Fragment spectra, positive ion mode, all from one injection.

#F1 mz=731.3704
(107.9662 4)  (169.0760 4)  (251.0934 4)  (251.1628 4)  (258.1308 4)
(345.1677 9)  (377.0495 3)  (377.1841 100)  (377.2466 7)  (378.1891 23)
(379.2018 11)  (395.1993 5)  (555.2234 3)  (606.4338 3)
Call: Formula: undetermined. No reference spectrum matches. Retention 209 s.

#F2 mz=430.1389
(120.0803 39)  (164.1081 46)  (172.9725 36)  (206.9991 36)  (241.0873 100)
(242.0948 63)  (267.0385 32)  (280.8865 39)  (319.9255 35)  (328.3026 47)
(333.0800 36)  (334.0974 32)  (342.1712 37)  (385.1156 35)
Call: [M+Na]+ of C22H21N3O5; best candidate, uncertain: O=C(O)C1CCCN1C(=O)C(Cc1ccccc1)n1c(O)nc2ccccc2c1=O. This ion alone may not settle the call. Retention 250 s.
Peak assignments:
  164.1081: C10H14NO+
  241.0873: C15H13O3+ (C7H8N3NaO2 lost)
  333.0800: C20H13O5+ (C2H8N3Na lost)
  385.1156: C21H18N2NaO4+ (CH3NO lost)

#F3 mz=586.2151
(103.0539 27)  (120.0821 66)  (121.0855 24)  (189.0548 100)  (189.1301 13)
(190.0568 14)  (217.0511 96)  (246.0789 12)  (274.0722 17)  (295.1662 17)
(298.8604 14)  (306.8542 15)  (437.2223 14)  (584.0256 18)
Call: Ion formula probably C32H32N3O8+. Retention 270 s.
Peak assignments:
  103.0539: C8H7+
  120.0821: C8H10N+
  189.0548: C11H9O3+
  189.1301: C13H17O+
  217.0511: C12H9O4+
  274.0722: C14H12NO5+
  295.1662: C15H23N2O4+
  437.2223: C29H29N2O2+ (C3H3NO6 lost)

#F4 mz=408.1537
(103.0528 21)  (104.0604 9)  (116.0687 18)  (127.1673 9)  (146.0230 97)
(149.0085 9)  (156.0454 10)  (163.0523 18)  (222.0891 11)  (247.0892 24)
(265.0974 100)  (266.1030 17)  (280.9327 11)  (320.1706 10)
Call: [M+H]+ of C22H21N3O5, probably O=C(O)C1CCCN1C(=O)C(Cc1ccccc1)n1c(O)nc2ccccc2c1=O. Likely class: Carboxylic acids and derivatives. Retention 254 s.
Candidates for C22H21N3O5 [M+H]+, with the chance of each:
  O=C(O)C1CCCN1C(=O)C(Cc1ccccc1)n1c(O)nc2ccccc2c1=O: 83%
  none of these: 17%
Peak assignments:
  103.0528: C8H7+
  156.0454: C10H6NO+
  163.0523: C8H7N2O2+
  222.0891: C10H12N3O3+ (C12H10O2 lost)
  247.0892: C16H11N2O+ (C6H11NO4 lost)
  265.0974: C16H13N2O2+ (C6H9NO3 lost)

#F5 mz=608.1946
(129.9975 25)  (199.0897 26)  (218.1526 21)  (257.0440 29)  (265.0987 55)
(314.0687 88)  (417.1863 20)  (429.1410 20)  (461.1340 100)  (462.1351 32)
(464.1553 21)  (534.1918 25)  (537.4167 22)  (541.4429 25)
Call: Candidate ion formulas, none certain: C21H39NO17P+, score 0.10. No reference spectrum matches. Retention 273 s.

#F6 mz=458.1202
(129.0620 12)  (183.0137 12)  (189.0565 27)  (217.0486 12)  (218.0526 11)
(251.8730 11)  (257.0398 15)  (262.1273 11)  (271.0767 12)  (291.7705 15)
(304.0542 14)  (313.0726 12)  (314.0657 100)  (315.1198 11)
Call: Candidate ion formulas, none certain: C22H24N3O4S2+, score 0.09. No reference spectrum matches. Retention 246 s.

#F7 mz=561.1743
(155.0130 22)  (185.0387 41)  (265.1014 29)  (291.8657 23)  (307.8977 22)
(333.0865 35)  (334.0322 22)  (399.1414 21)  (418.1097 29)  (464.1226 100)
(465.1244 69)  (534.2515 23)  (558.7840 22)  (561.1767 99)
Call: Tentatively CSCCC(NC(=O)C(Cc1ccccc1)n1c(=O)[nH]c2ccccc2c1=O)C(=O)N1CCCC1C(=O)O or a related isomer (C27H30N4O6S, [M+Na]+). Likely class: Carboxylic acids and derivatives. This scan alone may not settle the call. Retention 271 s.
Candidates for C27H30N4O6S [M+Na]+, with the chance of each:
  CSCCC(NC(=O)C(Cc1ccccc1)n1c(=O)[nH]c2ccccc2c1=O)C(=O)N1CCCC1C(=O)O: 67%
  none of these: 33%

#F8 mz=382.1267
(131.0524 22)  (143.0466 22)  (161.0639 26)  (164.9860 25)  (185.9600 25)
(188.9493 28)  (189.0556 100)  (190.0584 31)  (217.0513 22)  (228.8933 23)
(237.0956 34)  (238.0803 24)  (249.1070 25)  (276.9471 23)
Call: Ion formula probably C21H20NO6+. Some main peaks are unassigned, so the spectrum may be mixed. Retention 256 s.

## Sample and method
MS platform: maXis
Study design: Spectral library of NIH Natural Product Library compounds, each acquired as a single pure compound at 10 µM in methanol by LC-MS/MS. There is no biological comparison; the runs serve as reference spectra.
Preparation in this study: Compounds diluted from 10 mM DMSO stock to 10 µM in methanol; Kinetex C18 column, 7 min water-acetonitrile gradient with 0.1% formic acid; maXis qTOF, positive ESI, data-dependent MS/MS.
Method: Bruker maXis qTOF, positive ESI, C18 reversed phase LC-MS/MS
Material: natural product library compound MLS000728624
Run type: standard
Project: NIH Natural Products Library
Accession: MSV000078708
